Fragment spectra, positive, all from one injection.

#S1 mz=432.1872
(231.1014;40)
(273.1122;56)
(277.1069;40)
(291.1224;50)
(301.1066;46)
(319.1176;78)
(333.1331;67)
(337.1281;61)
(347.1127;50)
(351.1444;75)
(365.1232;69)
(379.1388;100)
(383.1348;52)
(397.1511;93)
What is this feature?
No annotation. Observed at 289 s.

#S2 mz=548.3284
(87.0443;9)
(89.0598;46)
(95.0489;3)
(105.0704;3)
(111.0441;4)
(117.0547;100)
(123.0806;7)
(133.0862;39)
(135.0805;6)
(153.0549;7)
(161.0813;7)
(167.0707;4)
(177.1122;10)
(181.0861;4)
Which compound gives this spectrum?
By mass alone: 161.0813 C7H13O4+, 153.0549 C8H9O3+, 135.0805 C9H11O+, 133.0862 C6H13O3+, 123.0806 C8H11O+, 117.0547 C5H9O3+, 89.0598 C4H9O2+, 87.0443 C4H7O2+. Often a marker: 133.0862 (polyethylene glycol unit), 89.0598 (polyethylene glycol unit); isomers are possible. Observed at 298 s.

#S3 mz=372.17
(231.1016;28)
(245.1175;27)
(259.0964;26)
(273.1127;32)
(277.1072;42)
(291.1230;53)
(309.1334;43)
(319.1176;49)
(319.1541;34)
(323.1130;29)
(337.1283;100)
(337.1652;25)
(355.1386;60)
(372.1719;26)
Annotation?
Reads as calcium adduct ion (CaC16H30NO6+). Estimated probability 0.80. Observed at 276 s.

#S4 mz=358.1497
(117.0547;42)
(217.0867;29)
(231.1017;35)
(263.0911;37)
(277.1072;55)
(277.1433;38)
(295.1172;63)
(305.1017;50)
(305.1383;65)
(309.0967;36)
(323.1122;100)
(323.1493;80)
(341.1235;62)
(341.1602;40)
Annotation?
By mass alone: 117.0547 C5H9O3+. Observed at 284 s.

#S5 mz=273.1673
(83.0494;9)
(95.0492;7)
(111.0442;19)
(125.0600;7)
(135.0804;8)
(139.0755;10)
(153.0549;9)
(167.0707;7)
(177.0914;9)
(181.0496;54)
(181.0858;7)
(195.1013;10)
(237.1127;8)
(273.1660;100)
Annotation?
Unknown. Observed at 282 s.

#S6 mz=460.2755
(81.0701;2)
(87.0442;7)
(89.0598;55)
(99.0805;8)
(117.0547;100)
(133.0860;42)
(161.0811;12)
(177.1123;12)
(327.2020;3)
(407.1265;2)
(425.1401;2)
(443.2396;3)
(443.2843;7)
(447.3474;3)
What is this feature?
By mass alone: 161.0811 C7H13O4+, 133.0860 C6H13O3+, 117.0547 C5H9O3+, 99.0805 C6H11O+, 89.0598 C4H9O2+, 87.0442 C4H7O2+. Often a marker: 133.0860 (polyethylene glycol unit), 89.0598 (polyethylene glycol unit); isomers are possible. Observed at 275 s.

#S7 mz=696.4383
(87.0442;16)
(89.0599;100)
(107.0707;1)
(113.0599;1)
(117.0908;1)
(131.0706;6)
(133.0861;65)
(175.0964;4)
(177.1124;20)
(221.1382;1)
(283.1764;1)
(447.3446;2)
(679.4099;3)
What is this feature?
By mass alone: 133.0861 C6H13O3+, 131.0706 C6H11O3+, 89.0599 C4H9O2+, 87.0442 C4H7O2+. Often a marker: 133.0861 (polyethylene glycol unit), 89.0599 (polyethylene glycol unit); isomers are possible. Observed at 293 s.

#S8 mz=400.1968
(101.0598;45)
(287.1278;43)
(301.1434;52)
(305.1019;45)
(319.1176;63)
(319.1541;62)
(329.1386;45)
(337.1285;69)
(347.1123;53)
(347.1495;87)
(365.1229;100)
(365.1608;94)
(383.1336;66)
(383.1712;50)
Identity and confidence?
By mass alone: 101.0598 C5H9O2+. Observed at 297 s.

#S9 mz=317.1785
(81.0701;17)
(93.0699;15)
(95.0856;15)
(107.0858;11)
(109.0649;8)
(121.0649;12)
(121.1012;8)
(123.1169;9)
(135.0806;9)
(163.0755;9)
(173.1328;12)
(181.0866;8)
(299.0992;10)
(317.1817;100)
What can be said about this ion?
By mass alone: 173.1328 C13H17+, 123.1169 C9H15+, 121.1012 C9H13+, 109.0649 C7H9O+, 107.0858 C8H11+, 95.0856 C7H11+, 93.0699 C7H9+, 81.0701 C6H9+. Observed at 294 s.

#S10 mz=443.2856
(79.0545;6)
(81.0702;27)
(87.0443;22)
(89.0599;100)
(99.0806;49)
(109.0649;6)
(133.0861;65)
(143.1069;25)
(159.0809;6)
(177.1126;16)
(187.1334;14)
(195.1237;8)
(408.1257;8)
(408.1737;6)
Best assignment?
By mass alone: 143.1069 C8H15O2+, 133.0861 C6H13O3+, 109.0649 C7H9O+, 99.0806 C6H11O+, 89.0599 C4H9O2+, 87.0443 C4H7O2+, 81.0702 C6H9+, 79.0545 C6H7+. Often a marker: 133.0861 (polyethylene glycol unit), 89.0599 (polyethylene glycol unit); isomers are possible. Observed at 296 s.

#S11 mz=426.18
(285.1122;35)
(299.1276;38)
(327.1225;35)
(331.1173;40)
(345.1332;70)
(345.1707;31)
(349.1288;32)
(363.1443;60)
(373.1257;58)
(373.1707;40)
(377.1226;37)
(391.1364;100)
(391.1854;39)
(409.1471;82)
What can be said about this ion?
No confident match or formula. Observed at 297 s.

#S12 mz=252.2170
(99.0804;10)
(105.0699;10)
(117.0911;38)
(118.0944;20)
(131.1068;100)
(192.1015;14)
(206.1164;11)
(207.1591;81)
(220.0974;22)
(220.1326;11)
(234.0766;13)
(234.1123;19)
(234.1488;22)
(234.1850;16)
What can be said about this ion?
Not annotated. Observed at 271 s.

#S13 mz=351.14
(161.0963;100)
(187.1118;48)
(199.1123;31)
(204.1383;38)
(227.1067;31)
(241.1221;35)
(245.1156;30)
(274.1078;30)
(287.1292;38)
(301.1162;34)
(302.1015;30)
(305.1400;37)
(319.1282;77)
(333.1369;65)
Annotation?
Reads as calcium adduct ion (CaC18H28O2Cl+). Estimated probability 0.51. Observed at 289 s.

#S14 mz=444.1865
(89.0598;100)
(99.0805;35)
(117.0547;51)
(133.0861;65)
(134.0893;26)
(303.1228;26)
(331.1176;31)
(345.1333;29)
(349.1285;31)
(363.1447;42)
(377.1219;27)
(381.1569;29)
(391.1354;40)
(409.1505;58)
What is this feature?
By mass alone: 133.0861 C6H13O3+, 117.0547 C5H9O3+, 99.0805 C6H11O+, 89.0598 C4H9O2+. Often a marker: 133.0861 (polyethylene glycol unit), 89.0598 (polyethylene glycol unit); isomers are possible. Observed at 294 s.

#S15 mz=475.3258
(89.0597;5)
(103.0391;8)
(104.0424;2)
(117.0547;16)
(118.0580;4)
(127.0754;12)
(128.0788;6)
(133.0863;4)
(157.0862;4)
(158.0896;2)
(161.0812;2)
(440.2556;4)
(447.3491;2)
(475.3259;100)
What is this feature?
By mass alone: 161.0812 C7H13O4+, 157.0862 C8H13O3+, 133.0863 C6H13O3+, 127.0754 C7H11O2+, 117.0547 C5H9O3+, 103.0391 C4H7O3+, 89.0597 C4H9O2+. Often a marker: 133.0863 (polyethylene glycol unit), 89.0597 (polyethylene glycol unit); isomers are possible. Observed at 281 s.

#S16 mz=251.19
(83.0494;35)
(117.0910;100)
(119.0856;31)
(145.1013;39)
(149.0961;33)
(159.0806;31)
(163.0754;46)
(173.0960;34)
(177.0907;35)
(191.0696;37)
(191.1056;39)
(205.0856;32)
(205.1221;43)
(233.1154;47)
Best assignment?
Unknown. Observed at 282 s.

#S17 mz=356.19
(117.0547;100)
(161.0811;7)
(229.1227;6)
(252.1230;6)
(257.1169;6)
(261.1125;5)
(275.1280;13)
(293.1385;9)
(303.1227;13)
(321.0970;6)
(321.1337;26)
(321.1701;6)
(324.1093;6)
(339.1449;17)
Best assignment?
By mass alone: 161.0811 C7H13O4+, 117.0547 C5H9O3+. Observed at 287 s.

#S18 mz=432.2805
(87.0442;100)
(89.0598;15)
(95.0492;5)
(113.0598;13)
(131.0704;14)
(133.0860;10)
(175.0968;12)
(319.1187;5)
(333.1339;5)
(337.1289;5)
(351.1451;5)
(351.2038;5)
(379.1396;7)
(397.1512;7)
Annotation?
By mass alone: 133.0860 C6H13O3+, 131.0704 C6H11O3+, 113.0598 C6H9O2+, 89.0598 C4H9O2+, 87.0442 C4H7O2+. Observed at 272 s.

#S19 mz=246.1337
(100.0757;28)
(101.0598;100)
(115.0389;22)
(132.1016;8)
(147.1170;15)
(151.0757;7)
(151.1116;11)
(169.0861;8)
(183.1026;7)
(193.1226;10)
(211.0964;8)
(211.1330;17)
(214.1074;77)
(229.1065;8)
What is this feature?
By mass alone: 169.0861 C9H13O3+, 132.1016 C6H14NO2+, 115.0389 C5H7O3+, 101.0598 C5H9O2+, 100.0757 C5H10NO+. Observed at 275 s.

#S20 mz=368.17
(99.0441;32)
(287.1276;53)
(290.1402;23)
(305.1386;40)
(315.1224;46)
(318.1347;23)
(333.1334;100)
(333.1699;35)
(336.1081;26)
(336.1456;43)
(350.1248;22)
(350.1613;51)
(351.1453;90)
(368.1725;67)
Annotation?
By mass alone: 99.0441 C5H7O2+. Observed at 290 s.

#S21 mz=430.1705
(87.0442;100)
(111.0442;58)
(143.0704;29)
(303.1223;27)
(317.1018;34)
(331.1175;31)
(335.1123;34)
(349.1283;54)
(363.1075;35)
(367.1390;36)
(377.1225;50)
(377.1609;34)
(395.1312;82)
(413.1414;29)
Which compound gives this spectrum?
By mass alone: 143.0704 C7H11O3+, 111.0442 C6H7O2+, 87.0442 C4H7O2+. Observed at 274 s.

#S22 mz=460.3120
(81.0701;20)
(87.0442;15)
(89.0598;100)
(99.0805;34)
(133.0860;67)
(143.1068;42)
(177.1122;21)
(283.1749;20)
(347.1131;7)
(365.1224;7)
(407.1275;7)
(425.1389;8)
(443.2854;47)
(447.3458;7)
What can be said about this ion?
By mass alone: 143.1068 C8H15O2+, 133.0860 C6H13O3+, 99.0805 C6H11O+, 89.0598 C4H9O2+, 87.0442 C4H7O2+, 81.0701 C6H9+. Often a marker: 133.0860 (polyethylene glycol unit), 89.0598 (polyethylene glycol unit); isomers are possible. Observed at 290 s.

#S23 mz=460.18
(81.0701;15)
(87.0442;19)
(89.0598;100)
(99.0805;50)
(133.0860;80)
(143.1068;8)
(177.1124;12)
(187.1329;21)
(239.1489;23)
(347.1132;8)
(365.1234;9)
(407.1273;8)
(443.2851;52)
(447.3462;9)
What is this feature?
By mass alone: 143.1068 C8H15O2+, 133.0860 C6H13O3+, 99.0805 C6H11O+, 89.0598 C4H9O2+, 87.0442 C4H7O2+, 81.0701 C6H9+. Often a marker: 133.0860 (polyethylene glycol unit), 89.0598 (polyethylene glycol unit); isomers are possible. Observed at 292 s.

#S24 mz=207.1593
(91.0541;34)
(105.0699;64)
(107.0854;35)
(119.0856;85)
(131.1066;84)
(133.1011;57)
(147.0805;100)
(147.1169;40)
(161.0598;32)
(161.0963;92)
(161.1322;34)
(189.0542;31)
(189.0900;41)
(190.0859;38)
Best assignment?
By mass alone: 131.1066 C7H15O2+. Observed at 289 s.

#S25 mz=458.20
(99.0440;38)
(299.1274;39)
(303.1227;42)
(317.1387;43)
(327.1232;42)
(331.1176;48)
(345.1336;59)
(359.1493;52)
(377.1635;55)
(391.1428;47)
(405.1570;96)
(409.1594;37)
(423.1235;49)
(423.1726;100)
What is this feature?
By mass alone: 99.0440 C5H7O2+. Observed at 293 s.

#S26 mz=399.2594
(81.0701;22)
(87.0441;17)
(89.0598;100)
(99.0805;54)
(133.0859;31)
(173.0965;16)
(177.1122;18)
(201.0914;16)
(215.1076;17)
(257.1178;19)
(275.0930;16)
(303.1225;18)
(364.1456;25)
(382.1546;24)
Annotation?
By mass alone: 133.0859 C6H13O3+, 99.0805 C6H11O+, 89.0598 C4H9O2+, 87.0441 C4H7O2+, 81.0701 C6H9+. Often a marker: 133.0859 (polyethylene glycol unit), 89.0598 (polyethylene glycol unit); isomers are possible. Observed at 281 s.

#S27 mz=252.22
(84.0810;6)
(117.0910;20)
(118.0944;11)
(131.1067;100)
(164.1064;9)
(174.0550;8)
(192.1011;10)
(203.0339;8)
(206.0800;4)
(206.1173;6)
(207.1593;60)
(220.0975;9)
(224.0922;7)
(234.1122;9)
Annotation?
Unassigned. Observed at 277 s.

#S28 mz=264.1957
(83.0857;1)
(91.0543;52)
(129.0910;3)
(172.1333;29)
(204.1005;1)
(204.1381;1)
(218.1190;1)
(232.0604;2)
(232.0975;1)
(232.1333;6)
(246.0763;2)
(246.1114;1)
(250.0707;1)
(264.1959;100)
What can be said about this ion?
By mass alone: 172.1333 C9H18NO2+, 129.0910 C7H13O2+, 91.0543 C7H7+. Often a marker: 91.0543 (benzyl or tropylium); isomers are possible. Observed at 286 s.

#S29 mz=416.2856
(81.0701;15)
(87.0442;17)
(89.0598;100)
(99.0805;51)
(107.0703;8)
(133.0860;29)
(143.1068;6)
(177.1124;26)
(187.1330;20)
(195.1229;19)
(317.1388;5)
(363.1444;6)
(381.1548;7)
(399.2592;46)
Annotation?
By mass alone: 143.1068 C8H15O2+, 133.0860 C6H13O3+, 107.0703 C4H11O3+, 99.0805 C6H11O+, 89.0598 C4H9O2+, 87.0442 C4H7O2+, 81.0701 C6H9+. Often a marker: 133.0860 (polyethylene glycol unit), 89.0598 (polyethylene glycol unit); isomers are possible. Observed at 279 s.

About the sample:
Source given for the study: environmental samples
Instrument: Q Exactive
Extract: solid-phase extraction (PPL)
Material: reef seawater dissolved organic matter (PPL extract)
Setting: coral reef, Moorea
Dataset: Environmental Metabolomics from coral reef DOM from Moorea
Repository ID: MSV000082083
